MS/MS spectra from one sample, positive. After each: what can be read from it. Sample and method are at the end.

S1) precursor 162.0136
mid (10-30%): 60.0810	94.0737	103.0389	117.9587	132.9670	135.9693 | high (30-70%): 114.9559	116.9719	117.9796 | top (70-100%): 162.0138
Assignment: Reads as inorganic or metal-containing ion. Estimated probability 0.65. Retention 3.1 min.

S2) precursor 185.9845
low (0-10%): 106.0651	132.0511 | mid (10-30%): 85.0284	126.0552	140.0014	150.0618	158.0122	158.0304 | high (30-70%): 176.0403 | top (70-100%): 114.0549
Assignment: No formula scored well. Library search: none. Retention 3.1 min.

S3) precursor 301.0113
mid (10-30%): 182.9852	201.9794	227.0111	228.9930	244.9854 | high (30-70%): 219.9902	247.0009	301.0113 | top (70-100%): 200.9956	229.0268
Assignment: Losses from the precursor: C2H2O3 to 227.0111. No formula scored well. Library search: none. Retention 3.1 min.

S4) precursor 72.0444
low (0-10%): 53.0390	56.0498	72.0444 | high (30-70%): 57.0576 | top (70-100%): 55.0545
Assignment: Tentative composition C3H6NO+. Some main peaks are unassigned, so the spectrum may be mixed. Retention 3.1 min.

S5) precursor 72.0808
low (0-10%): 53.0390	55.0181	56.0497 [C3H6N+] | mid (10-30%): 57.0576 | top (70-100%): 55.0545 [C4H7+]	72.0808 [precursor]
Assignment: Likely formula C4H9N ([M+H]+, ion C4H10N+). Estimated probability 0.92. Retention 3.1 min.
Candidates, with the chance of each: Pyrrolidine, C1CCNC1 as [M+H]+, p=38%; 1-amino-2-methylpropan-2-ol, CC(C)(O)CN as [M+H-H2O]+, p=5%; not listed, p=57%

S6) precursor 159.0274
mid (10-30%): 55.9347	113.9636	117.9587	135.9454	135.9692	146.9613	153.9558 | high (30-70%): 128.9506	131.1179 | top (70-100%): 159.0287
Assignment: Reads as inorganic or metal-containing ion. Estimated probability 0.80. Retention 3.2 min.

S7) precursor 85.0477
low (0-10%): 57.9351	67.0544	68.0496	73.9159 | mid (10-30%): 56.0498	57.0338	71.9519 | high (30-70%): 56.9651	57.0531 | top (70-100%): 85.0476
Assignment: The ion is C4H6NO+. What was isolated is the M+1 isotope of that ion. Retention 3.2 min.

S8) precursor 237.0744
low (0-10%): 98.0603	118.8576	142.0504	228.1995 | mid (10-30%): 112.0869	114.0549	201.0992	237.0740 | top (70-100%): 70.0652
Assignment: Fragments with one fitting formula: 114.0549 C5H8NO2+, 112.0869 C5H10N3+, 70.0652 C4H8N+. Often a marker: 70.0652 (proline immonium); isomers are possible. Ranked ion formulas (unconfirmed): C6H14N4O4P+ (78% of fragment height). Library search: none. Retention 3.2 min.

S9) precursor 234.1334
low (0-10%): 60.0809 [C3H10N+]	88.0214	151.0296	175.0596 [C7H11O5+]	177.9801	216.0351	223.9863 | mid (10-30%): 103.0389 [C4H7O3+]	162.1125 [C7H16NO3+] | top (70-100%): 234.1333 [precursor]
Assignment: Likely formula C10H19NO5 ([M+H]+, ion C10H20NO5+). Estimated probability 0.77. Retention 3.2 min.
Candidates for C10H19NO5 [M+H]+, with the chance of each: CC(O)C(=O)OC(CC(=O)[O-])C[N+](C)(C)C (in silico), p=16%; Hydroxypropionylcarnitine, C[N+](C)(C)CC(CC(=O)[O-])OC(=O)CCO, p=6%; not listed, p=78%

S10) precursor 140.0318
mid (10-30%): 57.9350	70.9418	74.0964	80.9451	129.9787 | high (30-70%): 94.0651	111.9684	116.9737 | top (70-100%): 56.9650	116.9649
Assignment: Tentative composition C4H7NNaO3+. This ion alone may not settle the call. Some main peaks are unassigned, so the spectrum may be mixed. Retention 3.2 min.

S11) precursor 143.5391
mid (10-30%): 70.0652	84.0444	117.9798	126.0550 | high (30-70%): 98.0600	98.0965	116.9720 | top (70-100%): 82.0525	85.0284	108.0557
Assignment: No formula scored well. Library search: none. Retention 3.2 min.

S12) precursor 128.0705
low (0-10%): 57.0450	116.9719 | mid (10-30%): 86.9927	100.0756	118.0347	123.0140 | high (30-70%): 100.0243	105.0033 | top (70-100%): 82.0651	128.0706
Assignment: Tentative composition C6H10NO2+. Retention 3.2 min.

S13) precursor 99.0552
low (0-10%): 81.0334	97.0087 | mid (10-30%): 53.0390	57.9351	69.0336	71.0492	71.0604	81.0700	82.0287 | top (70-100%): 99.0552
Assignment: The ion is C4H7N2O+. Retention 3.2 min.

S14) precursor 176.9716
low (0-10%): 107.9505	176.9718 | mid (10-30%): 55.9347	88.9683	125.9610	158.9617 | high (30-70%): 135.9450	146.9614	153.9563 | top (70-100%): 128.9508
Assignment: Reads as inorganic or metal-containing ion. Estimated probability 0.80. Retention 3.2 min.

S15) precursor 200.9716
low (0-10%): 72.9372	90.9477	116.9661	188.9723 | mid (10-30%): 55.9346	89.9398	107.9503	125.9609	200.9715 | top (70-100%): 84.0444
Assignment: Reads as inorganic or metal-containing ion. Estimated probability 0.80. Retention 3.2 min.

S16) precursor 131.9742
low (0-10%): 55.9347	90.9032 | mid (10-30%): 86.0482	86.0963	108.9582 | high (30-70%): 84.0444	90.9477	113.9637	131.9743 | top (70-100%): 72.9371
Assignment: Likely iron adduct ion: FeC2H6NO2+. Estimated probability 0.97. Retention 3.2 min.

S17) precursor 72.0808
low (0-10%): 53.0390	56.0498 [C3H6N+] | mid (10-30%): 57.0576 | top (70-100%): 55.0546 [C4H7+]	72.0808 [precursor]
Assignment: The ion is C4H10N+. Estimated probability 1.00. Retention 3.3 min.

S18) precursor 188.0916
mid (10-30%): 116.0706 [C5H10NO2+] | high (30-70%): 188.0917 [precursor] | top (70-100%): 70.0652 [C4H8N+]
Assignment: Likely formula C8H13NO4 ([M+H]+, ion C8H14NO4+). Likely class: Carboxylic acids and derivatives. Estimated probability 0.89. Retention 3.3 min.

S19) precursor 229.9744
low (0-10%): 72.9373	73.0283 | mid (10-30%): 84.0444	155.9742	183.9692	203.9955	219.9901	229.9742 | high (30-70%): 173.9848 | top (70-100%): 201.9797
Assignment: Reads as inorganic or metal-containing ion. Estimated probability 0.80. Retention 3.3 min.

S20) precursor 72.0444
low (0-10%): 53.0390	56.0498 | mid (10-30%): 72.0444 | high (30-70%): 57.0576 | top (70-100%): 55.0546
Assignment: Tentative composition C3H6NO+. Retention 3.3 min.

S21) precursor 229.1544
low (0-10%): 70.0653 [C4H8N+]	114.0296	142.0247	142.0863 [C7H12NO2+]	144.9613	185.0310	187.0077	212.0308 | mid (10-30%): 73.0284 [C3H5O2+] | top (70-100%): 229.1546 [precursor]
Assignment: Tentative composition C11H21N2O3+. Estimated probability 0.59. Retention 3.3 min.

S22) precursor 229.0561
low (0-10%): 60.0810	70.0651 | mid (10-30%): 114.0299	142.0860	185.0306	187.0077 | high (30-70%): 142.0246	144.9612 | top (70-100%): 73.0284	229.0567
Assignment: No formula scored well. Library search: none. Retention 3.3 min.

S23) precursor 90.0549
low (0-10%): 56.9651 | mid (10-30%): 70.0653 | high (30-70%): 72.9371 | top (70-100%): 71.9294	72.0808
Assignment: Tentative composition C3H8NO2+. Some main peaks are unassigned, so the spectrum may be mixed. Retention 3.3 min.

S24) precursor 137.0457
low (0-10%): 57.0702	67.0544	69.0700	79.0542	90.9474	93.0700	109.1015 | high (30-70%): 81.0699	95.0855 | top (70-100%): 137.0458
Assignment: Likely formula C5H4N4O ([M+H]+, ion C5H5N4O+). Retention 3.3 min.

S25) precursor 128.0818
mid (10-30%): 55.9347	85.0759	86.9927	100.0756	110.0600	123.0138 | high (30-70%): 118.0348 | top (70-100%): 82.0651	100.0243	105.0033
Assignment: Tentative composition C5H10N3O+. Retention 3.3 min.

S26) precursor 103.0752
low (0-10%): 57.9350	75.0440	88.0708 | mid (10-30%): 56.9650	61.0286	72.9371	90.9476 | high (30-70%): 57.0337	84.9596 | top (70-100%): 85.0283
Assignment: Likely formula C5H10O2 ([M+H]+, ion C5H11O2+). Some main peaks are unassigned, so the spectrum may be mixed. Retention 3.4 min.

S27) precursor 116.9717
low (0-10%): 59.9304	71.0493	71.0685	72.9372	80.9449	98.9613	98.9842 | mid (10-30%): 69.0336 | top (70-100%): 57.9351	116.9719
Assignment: Reads as inorganic or metal-containing ion. Estimated probability 0.80. Retention 3.4 min.

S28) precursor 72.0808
low (0-10%): 53.0389	56.0498 [C3H6N+] | mid (10-30%): 57.0576 | top (70-100%): 55.0546 [C4H7+]	72.0808 [precursor]
Assignment: Likely formula C4H9N ([M+H]+, ion C4H10N+). Estimated probability 0.92. Retention 3.4 min.
Candidates, with the chance of each: Pyrrolidine, C1CCNC1 as [M+H]+, p=19%; 1-amino-2-methylpropan-2-ol, CC(C)(O)CN as [M+H-H2O]+, p=5%; not listed, p=76%

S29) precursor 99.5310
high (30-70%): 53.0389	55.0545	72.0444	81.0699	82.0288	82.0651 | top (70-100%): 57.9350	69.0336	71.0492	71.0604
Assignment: No formula scored well. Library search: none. Retention 3.4 min.

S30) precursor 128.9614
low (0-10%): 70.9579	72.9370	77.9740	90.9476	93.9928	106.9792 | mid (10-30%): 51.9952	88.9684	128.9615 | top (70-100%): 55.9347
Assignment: Reads as inorganic or metal-containing ion. Estimated probability 0.80. Retention 3.4 min.

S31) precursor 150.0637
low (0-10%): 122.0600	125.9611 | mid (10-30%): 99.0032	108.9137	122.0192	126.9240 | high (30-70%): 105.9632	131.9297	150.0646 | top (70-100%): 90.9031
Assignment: Tentative composition C5H9N3NaO+. This ion alone may not settle the call. Retention 3.4 min.

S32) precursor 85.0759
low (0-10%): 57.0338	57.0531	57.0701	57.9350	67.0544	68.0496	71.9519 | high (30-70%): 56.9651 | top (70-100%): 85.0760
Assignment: Tentative composition C4H9N2+. Retention 3.4 min.

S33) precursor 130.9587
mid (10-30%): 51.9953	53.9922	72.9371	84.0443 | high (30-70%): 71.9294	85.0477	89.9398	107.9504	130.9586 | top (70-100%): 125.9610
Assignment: No formula scored well. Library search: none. Retention 3.4 min.

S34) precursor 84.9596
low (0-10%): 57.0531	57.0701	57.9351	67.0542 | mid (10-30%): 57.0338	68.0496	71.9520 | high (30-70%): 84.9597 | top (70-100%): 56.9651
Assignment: Losses from the precursor: CO to 56.9651. No formula scored well. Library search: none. Retention 3.4 min.

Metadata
Sample origin: Homo sapiens
Preparation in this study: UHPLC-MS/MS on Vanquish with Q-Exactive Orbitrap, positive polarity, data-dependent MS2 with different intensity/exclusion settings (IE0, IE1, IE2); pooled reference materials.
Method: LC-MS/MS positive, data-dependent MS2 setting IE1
Material: serum
Dataset: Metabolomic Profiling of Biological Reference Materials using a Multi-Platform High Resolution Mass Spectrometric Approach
